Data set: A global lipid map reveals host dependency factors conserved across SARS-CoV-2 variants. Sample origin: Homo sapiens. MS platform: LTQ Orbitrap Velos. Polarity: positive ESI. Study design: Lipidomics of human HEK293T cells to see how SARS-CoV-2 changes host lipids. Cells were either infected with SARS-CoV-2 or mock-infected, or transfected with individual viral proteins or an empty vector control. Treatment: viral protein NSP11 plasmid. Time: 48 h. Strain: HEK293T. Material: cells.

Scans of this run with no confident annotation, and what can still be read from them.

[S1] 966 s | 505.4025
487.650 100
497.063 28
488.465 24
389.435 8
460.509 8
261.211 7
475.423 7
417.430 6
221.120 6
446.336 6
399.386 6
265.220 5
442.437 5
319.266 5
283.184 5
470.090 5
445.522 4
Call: Best ion formula, uncertain: C30H53N2O4+. A better scan would help confirm this. Some main peaks are unassigned, so the spectrum may be mixed.

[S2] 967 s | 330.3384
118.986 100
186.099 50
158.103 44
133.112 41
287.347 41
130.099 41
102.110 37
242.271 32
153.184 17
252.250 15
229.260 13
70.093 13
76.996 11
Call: Best ion formula, uncertain: C20H44NO2+. A better scan would help confirm this. Some main peaks are unassigned, so the spectrum may be mixed.

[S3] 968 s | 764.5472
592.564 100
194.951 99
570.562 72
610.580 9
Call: Best ion formula, uncertain: C40H79NO10P+. A better scan would help confirm this.

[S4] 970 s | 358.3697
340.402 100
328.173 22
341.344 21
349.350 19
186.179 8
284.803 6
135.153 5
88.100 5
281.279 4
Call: Best ion formula, uncertain: C22H48NO2+.

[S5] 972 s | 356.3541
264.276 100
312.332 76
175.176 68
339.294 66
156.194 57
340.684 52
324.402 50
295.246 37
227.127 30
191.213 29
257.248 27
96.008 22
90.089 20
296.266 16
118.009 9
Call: Best ion formula, uncertain: C22H46NO2+.

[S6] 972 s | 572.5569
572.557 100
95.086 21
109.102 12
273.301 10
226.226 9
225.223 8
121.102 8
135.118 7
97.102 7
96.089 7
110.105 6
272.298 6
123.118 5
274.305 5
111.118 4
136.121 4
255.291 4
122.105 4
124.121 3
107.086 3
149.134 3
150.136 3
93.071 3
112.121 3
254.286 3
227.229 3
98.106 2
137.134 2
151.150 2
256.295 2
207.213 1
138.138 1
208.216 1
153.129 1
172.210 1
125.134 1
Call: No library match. No confident formula. Small ions: 149.134 C11H17+, 135.118 C10H15+, 123.118 C9H15+, 121.102 C9H13+, 109.102 C8H13+, 107.086 C8H11+, 97.102 C7H13+, 95.086 C7H11+, 93.071 C7H9+.

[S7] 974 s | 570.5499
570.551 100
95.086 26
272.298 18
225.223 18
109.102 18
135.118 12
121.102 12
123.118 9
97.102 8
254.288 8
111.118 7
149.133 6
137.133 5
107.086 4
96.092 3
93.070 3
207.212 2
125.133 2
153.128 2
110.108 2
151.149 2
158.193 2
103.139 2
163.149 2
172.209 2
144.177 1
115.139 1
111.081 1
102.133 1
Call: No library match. No confident formula. Small ions: 163.149 C12H19+, 153.128 C10H17O+, 151.149 C11H19+, 149.133 C11H17+, 137.133 C10H17+, 135.118 C10H15+, 125.133 C9H17+, 123.118 C9H15+, 121.102 C9H13+, 111.118 C8H15+, 109.102 C8H13+, 107.086 C8H11+, 97.102 C7H13+, 95.086 C7H11+, 93.070 C7H9+.

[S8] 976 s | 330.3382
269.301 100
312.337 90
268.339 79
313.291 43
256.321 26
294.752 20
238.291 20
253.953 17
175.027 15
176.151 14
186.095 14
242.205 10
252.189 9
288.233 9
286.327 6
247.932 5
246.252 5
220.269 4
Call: Best ion formula, uncertain: C20H44NO2+. Some main peaks are unassigned, so the spectrum may be mixed.

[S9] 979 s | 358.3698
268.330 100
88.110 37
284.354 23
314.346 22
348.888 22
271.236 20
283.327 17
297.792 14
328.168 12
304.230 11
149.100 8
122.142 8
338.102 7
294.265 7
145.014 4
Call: Best ion formula, uncertain: C22H48NO2+. A better scan would help confirm this.

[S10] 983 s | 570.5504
95.086 100 C7H11+
109.102 55 C8H13+
225.223 54 C15H29O+
135.118 42 C10H15+
273.302 38
272.298 38
226.226 35
121.102 35 C9H13+
123.118 32 C9H15+
97.102 26 C7H13+
111.118 25 C8H15+
570.548 23 precursor
96.089 21
254.287 20
149.134 17 C11H17+
110.105 16
122.105 15
255.291 15
137.134 14 C10H17+
93.070 13 C7H9+
136.121 12
107.086 12 C8H11+
125.133 11 C9H17+
124.121 9
112.121 9
98.105 8
153.128 7 C10H17O+
150.137 7
163.149 7 C12H19+
172.208 6
138.137 6
113.127 5
102.133 5
97.065 5 C6H9O+
103.139 5
207.212 5 C15H27+
Call: Best ion formula, uncertain: C35H72NO4+. A better scan would help confirm this.

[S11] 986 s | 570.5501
570.550 100 precursor
95.086 28 C7H11+
225.223 19 C15H29O+
272.298 18
109.102 16 C8H13+
121.102 11 C9H13+
135.118 11 C10H15+
97.102 9 C7H13+
123.118 9 C9H15+
254.287 8
111.118 7 C8H15+
149.133 5 C11H17+
137.133 4 C10H17+
96.092 3
107.086 3 C8H11+
151.149 3 C11H19+
153.128 3 C10H17O+
172.209 2
93.070 2 C7H9+
158.193 2
110.108 2
163.149 2 C12H19+
207.211 2 C15H27+
125.133 2 C9H17+
111.081 2 C7H11O+
103.139 1
114.134 1
98.105 1
136.123 1
130.161 1
97.065 1 C6H9O+
Call: Best ion formula, uncertain: C35H72NO4+. A better scan would help confirm this.

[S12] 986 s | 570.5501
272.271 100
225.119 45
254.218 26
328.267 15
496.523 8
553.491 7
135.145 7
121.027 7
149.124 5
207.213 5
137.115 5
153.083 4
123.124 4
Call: Best ion formula, uncertain: C35H72NO4+. A better scan would help confirm this.

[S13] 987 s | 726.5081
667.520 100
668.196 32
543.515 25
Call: Best ion formula, uncertain: C38H74NNaO8P+. A better scan would help confirm this.

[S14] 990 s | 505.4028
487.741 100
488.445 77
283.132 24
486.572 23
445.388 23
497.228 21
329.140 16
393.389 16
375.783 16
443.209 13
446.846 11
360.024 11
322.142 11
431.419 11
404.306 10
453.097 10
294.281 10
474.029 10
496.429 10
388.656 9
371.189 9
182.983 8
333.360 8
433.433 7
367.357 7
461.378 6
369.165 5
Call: Best ion formula, uncertain: C30H53N2O4+. A better scan would help confirm this. Some main peaks are unassigned, so the spectrum may be mixed.

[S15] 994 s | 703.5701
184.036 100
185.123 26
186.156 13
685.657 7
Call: Best ion formula, uncertain: C47H75O4+. A better scan would help confirm this. Some main peaks are unassigned, so the spectrum may be mixed.

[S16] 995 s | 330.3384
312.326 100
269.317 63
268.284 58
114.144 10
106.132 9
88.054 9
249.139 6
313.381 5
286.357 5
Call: Composition C20H44NO2+; not identified further. A better scan would help confirm this. Some main peaks are unassigned, so the spectrum may be mixed.
